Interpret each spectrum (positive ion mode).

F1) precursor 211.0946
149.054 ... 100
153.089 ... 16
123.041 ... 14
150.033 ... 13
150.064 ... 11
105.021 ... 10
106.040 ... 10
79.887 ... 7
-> Ion formula C11H15O4+; adduct and structure open. A better scan would help confirm this. Some main peaks are unassigned, so the spectrum may be mixed. Elutes at 434 s.

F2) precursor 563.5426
282.278 ... 100 "C18H36NO+"
283.277 ... 23 "C17H35N2O+"
325.196 ... 22
261.107 ... 16
265.251 ... 6 "C18H33O+"
561.387 ... 6
248.219 ... 5
184.166 ... 4
97.099 ... 4
111.085 ... 4
-> Ion formula C36H71N2O2+; adduct and structure open. A better scan would help confirm this. Elutes at 435 s.

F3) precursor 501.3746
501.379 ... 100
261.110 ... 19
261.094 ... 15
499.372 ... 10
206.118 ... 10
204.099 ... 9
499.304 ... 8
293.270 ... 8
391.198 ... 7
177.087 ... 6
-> Best ion formula, uncertain: C26H54NaO7+. Another ion of the same compound would help confirm this. Elutes at 430 s.

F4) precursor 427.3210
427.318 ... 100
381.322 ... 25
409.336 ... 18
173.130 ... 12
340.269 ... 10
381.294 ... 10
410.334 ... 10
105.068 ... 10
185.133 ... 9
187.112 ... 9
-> Best ion formula, uncertain: C28H43O3+. A better scan would help confirm this. Elutes at 435 s.

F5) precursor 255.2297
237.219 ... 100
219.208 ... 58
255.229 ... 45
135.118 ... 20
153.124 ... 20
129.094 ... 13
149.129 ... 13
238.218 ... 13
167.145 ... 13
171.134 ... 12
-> Ion formula C16H31O2+; adduct and structure open. A better scan would help confirm this. Elutes at 429 s.

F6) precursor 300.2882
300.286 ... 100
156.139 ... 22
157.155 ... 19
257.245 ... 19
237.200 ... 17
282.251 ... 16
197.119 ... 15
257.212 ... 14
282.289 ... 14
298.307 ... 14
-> Ion formula C18H38NO2+; adduct and structure open. Elutes at 434 s.

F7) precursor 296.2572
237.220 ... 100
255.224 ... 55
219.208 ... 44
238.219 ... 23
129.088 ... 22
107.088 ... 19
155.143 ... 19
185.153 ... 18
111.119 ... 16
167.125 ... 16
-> Best ion formula, uncertain: C18H34NO2+. Some main peaks are unassigned, so the spectrum may be mixed. Elutes at 429 s.

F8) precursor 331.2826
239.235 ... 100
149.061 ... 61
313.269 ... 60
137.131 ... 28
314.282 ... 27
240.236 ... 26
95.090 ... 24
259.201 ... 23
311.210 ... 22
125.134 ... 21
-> Ion C19H39O4+, likely [M+H]+ of C19H38O4; structure open. Elutes at 431 s.

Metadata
Organism: Homo sapiens
Mass spectrometer: maXis
Run details: method: reverse phase C18, positive ESI, maXis II; extract: 80% methanol; treatment: decomposition of donor body outdoors; material: skin swab; clinical group: deceased
Data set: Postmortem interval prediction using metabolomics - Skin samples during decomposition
